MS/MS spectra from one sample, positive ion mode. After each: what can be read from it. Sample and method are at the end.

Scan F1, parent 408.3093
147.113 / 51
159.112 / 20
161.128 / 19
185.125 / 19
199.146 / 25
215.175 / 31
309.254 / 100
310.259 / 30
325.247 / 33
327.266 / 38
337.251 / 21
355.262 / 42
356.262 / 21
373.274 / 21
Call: The ion is C24H42NO4+. This scan alone may not settle the call. Retention time: 361 s.

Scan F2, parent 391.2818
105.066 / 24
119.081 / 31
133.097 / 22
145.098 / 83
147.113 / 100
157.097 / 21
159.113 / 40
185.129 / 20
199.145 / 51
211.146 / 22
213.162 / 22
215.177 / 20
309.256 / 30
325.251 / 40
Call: The ion is C24H39O4+. This scan alone may not settle the call. Much of the strong signal is not assigned to this ion. Retention time: 362 s.

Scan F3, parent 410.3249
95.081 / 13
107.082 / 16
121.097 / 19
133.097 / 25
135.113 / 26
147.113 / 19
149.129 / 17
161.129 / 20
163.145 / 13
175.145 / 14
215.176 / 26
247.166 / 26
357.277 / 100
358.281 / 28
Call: C24H44NO4+; most likely C24H40O4 as [M+NH4]+. No structure assigned. Much of the strong signal is not assigned to this ion. Retention time: 375 s.

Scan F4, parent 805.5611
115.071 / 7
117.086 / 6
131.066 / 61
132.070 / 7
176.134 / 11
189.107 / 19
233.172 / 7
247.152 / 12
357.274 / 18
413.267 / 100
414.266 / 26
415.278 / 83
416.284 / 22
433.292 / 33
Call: C48H78NaO8+; most likely C48H78O8 as [M+Na]+. No structure assigned. This ion alone may not settle the call. Retention time: 382 s.
Annotated peaks: 233.172: C12H25O4+ | 247.152: C12H23O5+ | 413.267: C26H37O4+ | 416.284: C24H41NaO4+• | 433.292: C26H41O5+

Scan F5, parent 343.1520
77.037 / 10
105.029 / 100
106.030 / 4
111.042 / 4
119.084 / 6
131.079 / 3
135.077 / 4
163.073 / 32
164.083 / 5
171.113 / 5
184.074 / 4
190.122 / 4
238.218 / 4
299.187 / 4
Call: The ion is C20H23O5+. Much of the strong signal is not assigned to this ion. Retention time: 385 s.

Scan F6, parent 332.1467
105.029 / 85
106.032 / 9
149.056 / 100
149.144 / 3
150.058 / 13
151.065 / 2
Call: Tentative composition C18H22NO5+. This ion alone may not settle the call. Much of the strong signal is not assigned to this ion. Retention time: 388 s.

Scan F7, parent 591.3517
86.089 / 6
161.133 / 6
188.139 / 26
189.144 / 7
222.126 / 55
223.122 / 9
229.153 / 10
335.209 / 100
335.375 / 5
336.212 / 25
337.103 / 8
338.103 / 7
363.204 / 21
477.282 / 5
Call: Tentative composition C34H47N4O5+. Retention time: 388 s.
Annotated peaks: 222.126: C16H16N+ | 229.153: C11H21N2O3+ | 335.209: C22H27N2O+ | 337.103: C20H17O5+ | 363.204: C23H27N2O2+

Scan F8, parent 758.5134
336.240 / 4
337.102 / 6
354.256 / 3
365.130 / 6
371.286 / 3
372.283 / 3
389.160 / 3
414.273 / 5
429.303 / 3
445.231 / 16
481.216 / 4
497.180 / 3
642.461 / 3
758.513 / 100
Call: No confident match or formula. Retention time: 392 s.

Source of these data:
Organism or sample type: Mus musculus
Instrument: maXis
This injection: material: feces; strain: C57BL/6NHsd
Dataset: Letrozole Treated Mice Fecal Metabolome
